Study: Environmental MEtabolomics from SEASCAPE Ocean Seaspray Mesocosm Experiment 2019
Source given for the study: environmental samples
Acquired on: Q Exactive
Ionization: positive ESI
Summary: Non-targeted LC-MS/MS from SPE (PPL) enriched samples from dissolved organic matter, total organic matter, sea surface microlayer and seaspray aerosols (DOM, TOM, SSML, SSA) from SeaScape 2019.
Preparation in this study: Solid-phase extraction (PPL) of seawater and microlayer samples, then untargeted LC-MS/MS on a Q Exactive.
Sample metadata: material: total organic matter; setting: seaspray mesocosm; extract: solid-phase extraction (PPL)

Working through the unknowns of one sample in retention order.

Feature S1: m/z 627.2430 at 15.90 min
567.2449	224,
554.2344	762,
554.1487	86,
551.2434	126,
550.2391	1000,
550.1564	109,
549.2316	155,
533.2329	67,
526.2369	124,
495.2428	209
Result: Best ion formula, uncertain: C31H40NaO12+. This scan alone may not settle the call.

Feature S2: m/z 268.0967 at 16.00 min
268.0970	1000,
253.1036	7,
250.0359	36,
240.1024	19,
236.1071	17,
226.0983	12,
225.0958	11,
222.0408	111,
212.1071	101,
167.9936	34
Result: The ion is C16H14NO3+.

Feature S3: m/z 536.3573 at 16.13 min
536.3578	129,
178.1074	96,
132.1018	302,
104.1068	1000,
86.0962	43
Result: Tentative formulas, best first: C30H50NO7+ 0.88. The first would be C30H49NO7 as [M+H]+. If C30H50NO7+: fragment formulas: 178.1074 C7H16NO4+, 132.1018 C6H14NO2+, 104.1068 C5H14NO+, 86.0962 C5H12N+. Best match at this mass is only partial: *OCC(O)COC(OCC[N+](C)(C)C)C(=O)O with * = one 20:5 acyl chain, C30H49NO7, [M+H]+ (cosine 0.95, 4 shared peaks).

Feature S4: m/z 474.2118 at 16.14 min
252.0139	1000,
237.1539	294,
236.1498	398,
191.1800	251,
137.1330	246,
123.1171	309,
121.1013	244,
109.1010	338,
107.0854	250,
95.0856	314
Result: Ion C25H32NO8+, likely [M+H]+ of C25H31NO8; structure open. Class: Naphthopyrans. Estimated probability 0.83.
Annotated peaks: 95.0856 C7H11+; 107.0854 C8H11+; 109.1010 C8H13+; 121.1013 C9H13+; 123.1171 C9H15+; 137.1330 C10H17+; 191.1800 C14H23+; 236.1498 C10H22NO5+; 252.0139 C10H6NO7+

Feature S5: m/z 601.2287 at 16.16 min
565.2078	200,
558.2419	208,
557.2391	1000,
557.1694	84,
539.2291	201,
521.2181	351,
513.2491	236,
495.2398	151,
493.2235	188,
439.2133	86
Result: Ion C32H33N4O8+, likely [M+H]+ of C32H32N4O8; structure open. Estimated probability 0.80.
Annotated peaks: 439.2133 C27H27N4O2+ (loss of C5H6O6); 495.2398 C30H31N4O3+ (loss of C2H2O5); 513.2491 C30H33N4O4+ (loss of C2O4); 539.2291 C31H31N4O5+ (loss of CH2O3); 557.2391 C31H33N4O6+ (loss of CO2); 565.2078 C32H29N4O6+ (loss of 2 H2O)

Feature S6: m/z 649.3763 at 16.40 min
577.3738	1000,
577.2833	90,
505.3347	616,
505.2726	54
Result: The ion is C30H58NaO13+. This ion alone may not settle the call.

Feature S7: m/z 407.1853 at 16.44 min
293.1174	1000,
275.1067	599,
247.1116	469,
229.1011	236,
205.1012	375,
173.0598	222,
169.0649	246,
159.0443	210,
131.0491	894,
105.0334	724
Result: Ion C25H27O5+, likely [M+H]+ of C25H26O5; structure open. Estimated probability 0.77.
Annotated peaks: 105.0334 C7H5O+; 131.0491 C9H7O+; 159.0443 C10H7O2+; 169.0649 C12H9O+; 173.0598 C11H9O2+; 205.1012 C16H13+; 229.1011 C18H13+ (loss of C7H14O5); 247.1116 C18H15O+ (loss of C7H12O4); 275.1067 C19H15O2+ (loss of C6H12O3); 293.1174 C19H17O3+ (loss of C6H10O2)

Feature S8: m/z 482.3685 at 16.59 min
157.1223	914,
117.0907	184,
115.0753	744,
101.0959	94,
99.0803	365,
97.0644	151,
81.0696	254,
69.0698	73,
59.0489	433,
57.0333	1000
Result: Ion C24H52NO8+, likely [M+NH4]+ of C24H48O8; structure open. Class: Organooxygen compounds. Estimated probability 0.89.
Ranked candidates for C24H48O8 [M+NH4]+: C=CCOCC(C)OCC(C)OCC(C)OCC(C)OCC(C)OCC(C)OCC(C)O (in silico) (22%); other (78%)
Annotated peaks: 57.0333 C3H5O+; 59.0489 C3H7O+; 69.0698 C5H9+; 81.0696 C6H9+; 97.0644 C6H9O+; 99.0803 C6H11O+; 101.0959 C6H13O+; 115.0753 C6H11O2+; 117.0907 C6H13O2+; 157.1223 C9H17O2+
